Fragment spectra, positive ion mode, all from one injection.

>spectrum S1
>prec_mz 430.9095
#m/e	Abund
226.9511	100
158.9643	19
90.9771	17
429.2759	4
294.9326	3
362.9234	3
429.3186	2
Likely inorganic or metal-containing ion. Observed at 10.8 min.

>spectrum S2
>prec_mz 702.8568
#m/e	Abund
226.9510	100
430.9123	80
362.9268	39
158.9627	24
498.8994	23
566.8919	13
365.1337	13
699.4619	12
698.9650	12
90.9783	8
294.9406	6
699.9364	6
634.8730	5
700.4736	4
Reads as salt cluster ion (C10H6O16F6Na9+). Observed at 10.9 min.

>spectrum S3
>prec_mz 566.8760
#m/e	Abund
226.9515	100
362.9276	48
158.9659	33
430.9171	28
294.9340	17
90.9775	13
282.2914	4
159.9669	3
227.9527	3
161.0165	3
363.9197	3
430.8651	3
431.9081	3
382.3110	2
Likely inorganic or metal-containing ion. Observed at 10.6 min.

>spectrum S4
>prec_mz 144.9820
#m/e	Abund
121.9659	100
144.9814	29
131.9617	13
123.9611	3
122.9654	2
Likely inorganic or metal-containing ion. Observed at 10.0 min.

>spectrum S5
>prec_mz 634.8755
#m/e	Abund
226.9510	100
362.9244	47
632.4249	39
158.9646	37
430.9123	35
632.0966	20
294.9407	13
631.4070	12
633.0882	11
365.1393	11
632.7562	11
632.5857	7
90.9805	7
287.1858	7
Likely inorganic or metal-containing ion. Observed at 10.4 min.

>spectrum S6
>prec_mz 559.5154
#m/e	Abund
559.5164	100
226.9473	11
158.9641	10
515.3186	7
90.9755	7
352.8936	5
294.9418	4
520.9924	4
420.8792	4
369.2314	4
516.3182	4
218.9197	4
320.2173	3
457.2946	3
Ion formula probably C34H68N2NaO2+. This ion alone may not settle the call. Observed at 10.4 min.

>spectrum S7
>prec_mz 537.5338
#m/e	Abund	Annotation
282.2786	100	C18H36NO+
537.5344	77	C34H69N2O2+ precursor
281.2963	20	C18H37N2+
299.3062	19	C18H39N2O+
283.2819	17
300.3048	7
226.9554	6
[M+H]+ of C34H68N2O2; a weak lead is N-[2-(hexadecanoylamino)ethyl]hexadecanamide, CCCCCCCCCCCCCCCC(=O)NCCNC(=O)CCCCCCCCCCCCCCC or something close to it. This scan alone may not settle the call. Observed at 10.5 min.
Chance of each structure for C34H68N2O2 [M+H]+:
70% N-[2-(hexadecanoylamino)ethyl]hexadecanamide, CCCCCCCCCCCCCCCC(=O)NCCNC(=O)CCCCCCCCCCCCCCC
30% other

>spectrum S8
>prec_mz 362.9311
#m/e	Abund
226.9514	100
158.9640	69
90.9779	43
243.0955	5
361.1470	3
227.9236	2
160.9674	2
Reads as salt cluster ion (C2H9O10SNa6+). Observed at 10.2 min.

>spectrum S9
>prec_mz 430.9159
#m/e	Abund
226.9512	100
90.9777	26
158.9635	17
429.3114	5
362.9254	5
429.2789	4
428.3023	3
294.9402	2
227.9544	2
Likely inorganic or metal-containing ion. Observed at 10.6 min.

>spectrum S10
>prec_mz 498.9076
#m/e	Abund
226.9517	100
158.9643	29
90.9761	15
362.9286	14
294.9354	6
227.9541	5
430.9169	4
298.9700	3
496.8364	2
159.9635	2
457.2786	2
Likely inorganic or metal-containing ion. Observed at 10.7 min.

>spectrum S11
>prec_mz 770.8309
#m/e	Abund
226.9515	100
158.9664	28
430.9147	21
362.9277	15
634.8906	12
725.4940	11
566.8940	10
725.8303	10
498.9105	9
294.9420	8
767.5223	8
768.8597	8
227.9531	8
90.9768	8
Reads as salt cluster ion (C10H14O22Na9K2+). Observed at 10.8 min.

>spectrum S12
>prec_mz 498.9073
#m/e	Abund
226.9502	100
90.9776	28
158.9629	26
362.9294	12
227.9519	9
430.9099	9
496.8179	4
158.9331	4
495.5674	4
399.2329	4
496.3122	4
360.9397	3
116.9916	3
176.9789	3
Likely inorganic or metal-containing ion. Observed at 10.1 min.

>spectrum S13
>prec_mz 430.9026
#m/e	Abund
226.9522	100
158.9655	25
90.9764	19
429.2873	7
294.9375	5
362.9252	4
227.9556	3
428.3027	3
Likely inorganic or metal-containing ion. Observed at 10.8 min.

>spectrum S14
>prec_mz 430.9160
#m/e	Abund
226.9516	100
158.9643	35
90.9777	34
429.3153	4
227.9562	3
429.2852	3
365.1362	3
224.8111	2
Likely inorganic or metal-containing ion. Observed at 10.2 min.

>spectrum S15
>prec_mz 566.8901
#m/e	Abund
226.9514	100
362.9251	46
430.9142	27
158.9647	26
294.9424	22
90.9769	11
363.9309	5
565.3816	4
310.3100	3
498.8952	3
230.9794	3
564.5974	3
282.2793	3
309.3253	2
Likely inorganic or metal-containing ion. Observed at 10.7 min.

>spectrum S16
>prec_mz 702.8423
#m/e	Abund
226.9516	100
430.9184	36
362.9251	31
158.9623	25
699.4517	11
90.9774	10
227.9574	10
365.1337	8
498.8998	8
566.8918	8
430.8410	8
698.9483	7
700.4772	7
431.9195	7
Reads as salt cluster ion (C7H9N2O21Na9K+). Observed at 10.9 min.

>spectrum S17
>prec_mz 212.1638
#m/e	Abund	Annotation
130.0859	100	C6H12NO2+
212.1640	58	C12H22NO2+ precursor
131.0904	6
198.0785	3
84.0816	2
156.0992	2
131.0626	2
C12H22NO2+; most likely C12H21NO2 as [M+H]+. No structure assigned. Observed at 10.6 min.
Chance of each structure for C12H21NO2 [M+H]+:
19% cyclohexyl piperidine-2-carboxylate, O=C(OC1CCCCC1)C1CCCCN1
8% 1-cyclohexylpiperidine-2-carboxylic acid, O=C(O)C1CCCCN1C1CCCCC1
73% other

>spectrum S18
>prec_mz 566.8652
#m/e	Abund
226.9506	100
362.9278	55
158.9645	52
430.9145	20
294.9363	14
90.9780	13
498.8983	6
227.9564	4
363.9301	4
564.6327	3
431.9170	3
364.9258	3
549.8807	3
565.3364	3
Likely inorganic or metal-containing ion. Observed at 10.8 min.

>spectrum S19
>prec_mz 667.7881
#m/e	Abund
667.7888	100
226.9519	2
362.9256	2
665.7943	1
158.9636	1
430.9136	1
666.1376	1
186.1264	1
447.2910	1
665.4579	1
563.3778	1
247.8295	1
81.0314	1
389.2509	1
Likely inorganic or metal-containing ion. This scan alone may not settle the call. Observed at 10.0 min.

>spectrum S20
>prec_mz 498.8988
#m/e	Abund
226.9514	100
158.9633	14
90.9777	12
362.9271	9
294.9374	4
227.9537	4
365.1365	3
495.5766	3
Likely inorganic or metal-containing ion. Observed at 10.8 min.

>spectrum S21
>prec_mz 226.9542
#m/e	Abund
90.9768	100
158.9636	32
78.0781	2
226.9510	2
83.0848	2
Reads as salt cluster ion (C3HO4F3Na3+). Observed at 10.7 min.

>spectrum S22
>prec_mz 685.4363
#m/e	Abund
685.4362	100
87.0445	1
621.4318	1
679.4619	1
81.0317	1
Ion formula probably C42H63NaO4P+. This ion alone may not settle the call. Observed at 10.2 min.

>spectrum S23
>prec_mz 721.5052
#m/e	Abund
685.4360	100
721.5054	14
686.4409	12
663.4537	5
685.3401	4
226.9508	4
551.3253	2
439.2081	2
Ion formula probably C44H70N2O4P+. This ion alone may not settle the call. Much of the strong signal is not assigned to this ion. Observed at 10.3 min.

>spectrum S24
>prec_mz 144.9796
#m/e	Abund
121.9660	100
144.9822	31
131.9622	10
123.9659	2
Likely inorganic or metal-containing ion. This scan alone may not settle the call. Observed at 10.1 min.

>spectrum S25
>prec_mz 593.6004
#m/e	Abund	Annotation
310.3108	100	C20H40NO+
593.5922	50
309.3290	20
226.9522	13
312.3123	12
184.9831	12
184.8940	9
311.3124	8
430.9163	8
332.3493	8
590.3930	8
249.1623	7
533.5665	7	C37H73O+
590.7420	7
C38H77N2O2+; most likely C38H76N2O2 as [M+H]+. No structure assigned. This scan alone may not settle the call. Observed at 10.8 min.
Chance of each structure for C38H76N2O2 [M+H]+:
39% CCCCCCCCCCCCCCCCCC(=O)NCCNC(=O)CCCCCCCCCCCCCCCCC
7% CC(C)CCCCCCCCCCCCCCC(=O)NCCNC(=O)CCCCCCCCCCCCCCC(C)C
54% other

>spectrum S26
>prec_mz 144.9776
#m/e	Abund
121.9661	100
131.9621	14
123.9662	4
Likely inorganic or metal-containing ion. Observed at 10.8 min.

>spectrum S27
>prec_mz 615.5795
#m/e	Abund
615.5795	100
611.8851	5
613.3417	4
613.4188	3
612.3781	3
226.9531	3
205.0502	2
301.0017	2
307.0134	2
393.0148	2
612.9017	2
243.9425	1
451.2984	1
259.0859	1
Ion formula probably C38H76N2NaO2+. This ion alone may not settle the call. Observed at 10.8 min.

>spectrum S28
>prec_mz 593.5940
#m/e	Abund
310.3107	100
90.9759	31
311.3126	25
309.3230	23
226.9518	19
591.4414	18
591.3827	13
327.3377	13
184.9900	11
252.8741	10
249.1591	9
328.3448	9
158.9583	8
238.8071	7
Ion formula probably C38H77N2O2+. This scan alone may not settle the call. Observed at 10.9 min.

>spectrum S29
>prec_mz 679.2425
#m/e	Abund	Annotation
365.1347	100
677.4030	54
337.1021	43
226.9509	29
338.1073	24	C17H16N5OS+
366.1373	16
525.3562	10
496.3215	10
158.9632	9
675.4643	9
248.1686	9
380.2480	8
267.1703	8
677.3132	7
C35H35N8O5S+; most likely C35H34N8O5S as [M+H]+. No structure assigned. Observed at 10.4 min.
Chance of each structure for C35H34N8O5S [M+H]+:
21% [C-]#[N+]C(=Cc1cc2c(s1)-c1ccc(N(C)CCOC(=O)NCc3ccc(COc4nc(N)nc5nc[nH]c45)cc3)cc1C2(C)C)C(=O)OC
10% COC(=O)C(C#N)=Cc1cc2c(s1)-c1ccc(N(C)CCOC(=O)NCc3ccc(COc4nc(N)nc5nc[nH]c45)cc3)cc1C2(C)C
69% other

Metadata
Acquired on: maXis
Sample: run type: blank
Project: Danone fermentation study
Repository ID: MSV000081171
